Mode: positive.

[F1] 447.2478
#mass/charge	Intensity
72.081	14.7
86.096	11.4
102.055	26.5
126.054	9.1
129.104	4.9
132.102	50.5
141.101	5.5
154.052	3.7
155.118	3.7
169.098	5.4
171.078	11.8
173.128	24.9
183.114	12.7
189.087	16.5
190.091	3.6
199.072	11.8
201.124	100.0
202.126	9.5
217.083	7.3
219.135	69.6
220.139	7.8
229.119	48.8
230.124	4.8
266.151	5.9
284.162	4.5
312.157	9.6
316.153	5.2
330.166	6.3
Small ions: 132.102 C6H14NO2+, 102.055 C4H8NO2+, 86.096 C5H12N+, 72.081 C4H10N+. Observed at 2.4 min.

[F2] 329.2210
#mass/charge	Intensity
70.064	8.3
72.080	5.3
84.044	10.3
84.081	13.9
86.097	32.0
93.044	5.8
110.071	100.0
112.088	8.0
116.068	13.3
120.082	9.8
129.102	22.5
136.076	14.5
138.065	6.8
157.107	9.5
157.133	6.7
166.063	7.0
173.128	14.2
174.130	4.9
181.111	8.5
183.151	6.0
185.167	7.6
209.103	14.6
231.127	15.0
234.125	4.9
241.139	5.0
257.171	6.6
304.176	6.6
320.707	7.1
Small ions: 157.133 C8H17N2O+, 116.068 C5H10NO2+, 86.097 C5H12N+, 84.081 C5H10N+, 84.044 C4H6NO+, 72.080 C4H10N+, 70.064 C4H8N+. Possible markers: 86.097 (leucine or isoleucine immonium). Candidate ion formulas, none certain: C20H29N2O2+, score 0.14. Observed at 2.5 min.

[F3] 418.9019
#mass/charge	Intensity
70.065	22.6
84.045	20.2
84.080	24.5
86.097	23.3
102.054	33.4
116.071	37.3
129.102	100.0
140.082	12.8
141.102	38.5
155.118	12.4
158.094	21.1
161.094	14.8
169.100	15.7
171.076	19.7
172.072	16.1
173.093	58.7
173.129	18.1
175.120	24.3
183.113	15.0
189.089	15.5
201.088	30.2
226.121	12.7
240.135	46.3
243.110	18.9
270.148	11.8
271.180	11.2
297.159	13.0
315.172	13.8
Small ions: 155.118 C8H15N2O+, 116.071 C5H10NO2+, 102.054 C4H8NO2+, 86.097 C5H12N+, 84.080 C5H10N+, 84.045 C4H6NO+, 70.065 C4H8N+. Possible markers: 86.097 (leucine or isoleucine immonium), 84.080 (lysine or pipecolate immonium), 84.045 (glutamate or glutamine fragment). Observed at 2.6 min.

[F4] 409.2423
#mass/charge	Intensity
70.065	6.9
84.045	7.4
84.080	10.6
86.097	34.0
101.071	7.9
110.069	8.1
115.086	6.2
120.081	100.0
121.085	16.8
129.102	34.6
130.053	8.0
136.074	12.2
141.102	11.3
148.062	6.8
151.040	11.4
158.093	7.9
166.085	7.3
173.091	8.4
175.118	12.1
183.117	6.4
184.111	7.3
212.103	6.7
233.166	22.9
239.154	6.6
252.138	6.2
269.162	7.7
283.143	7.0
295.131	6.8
Small ions: 115.086 C5H11N2O+, 101.071 C4H9N2O+, 86.097 C5H12N+, 84.080 C5H10N+, 70.065 C4H8N+. Possible markers: 86.097 (leucine or isoleucine immonium). Observed at 2.6 min.

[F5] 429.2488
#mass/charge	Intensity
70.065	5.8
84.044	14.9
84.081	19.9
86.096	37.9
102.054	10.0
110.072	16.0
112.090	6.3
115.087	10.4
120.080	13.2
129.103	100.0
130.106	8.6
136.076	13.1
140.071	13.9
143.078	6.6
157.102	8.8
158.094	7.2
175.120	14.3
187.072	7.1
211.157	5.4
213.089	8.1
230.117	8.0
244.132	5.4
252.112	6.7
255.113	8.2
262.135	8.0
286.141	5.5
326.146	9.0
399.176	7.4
Small ions: 115.087 C5H11N2O+, 102.054 C4H8NO2+, 86.096 C5H12N+, 84.081 C5H10N+, 84.044 C4H6NO+, 70.065 C4H8N+. Possible markers: 86.096 (leucine or isoleucine immonium), 84.081 (lysine or pipecolate immonium). Observed at 2.6 min.

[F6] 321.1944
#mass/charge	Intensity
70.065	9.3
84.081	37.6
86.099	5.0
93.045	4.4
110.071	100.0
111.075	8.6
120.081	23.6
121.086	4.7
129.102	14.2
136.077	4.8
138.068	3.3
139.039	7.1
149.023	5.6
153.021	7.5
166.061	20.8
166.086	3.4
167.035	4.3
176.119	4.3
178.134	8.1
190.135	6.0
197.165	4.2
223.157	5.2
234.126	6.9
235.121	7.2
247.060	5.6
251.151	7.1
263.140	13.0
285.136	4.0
Candidate ion formulas, none certain: C21H25N2O+, score 0.80. Assuming C21H25N2O+: fragment formulas: 263.140 C19H19O+, 251.151 C17H19N2+, 235.121 C16H15N2+, 234.126 C17H16N+, 93.045 C5H5N2+, 84.081 C5H10N+, 70.065 C4H8N+. Observed at 2.6 min.

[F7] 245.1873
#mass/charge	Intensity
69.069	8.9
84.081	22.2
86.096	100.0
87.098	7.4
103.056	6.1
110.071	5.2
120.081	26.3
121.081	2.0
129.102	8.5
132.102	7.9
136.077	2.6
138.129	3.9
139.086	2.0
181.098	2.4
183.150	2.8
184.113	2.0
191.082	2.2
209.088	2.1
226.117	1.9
Small ions: 86.096 C5H12N+, 84.081 C5H10N+, 69.069 C5H9+. Possible markers: 86.096 (leucine or isoleucine immonium), 84.081 (lysine or pipecolate immonium). Observed at 2.5 min.

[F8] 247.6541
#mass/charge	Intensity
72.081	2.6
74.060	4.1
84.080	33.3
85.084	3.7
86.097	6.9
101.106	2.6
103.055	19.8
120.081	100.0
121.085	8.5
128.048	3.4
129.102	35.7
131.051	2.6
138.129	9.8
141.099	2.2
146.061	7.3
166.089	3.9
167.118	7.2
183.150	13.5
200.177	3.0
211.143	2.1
No confident match or formula. Observed at 2.5 min.

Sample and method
Sample origin: Mus musculus
Instrument: impact
Preparation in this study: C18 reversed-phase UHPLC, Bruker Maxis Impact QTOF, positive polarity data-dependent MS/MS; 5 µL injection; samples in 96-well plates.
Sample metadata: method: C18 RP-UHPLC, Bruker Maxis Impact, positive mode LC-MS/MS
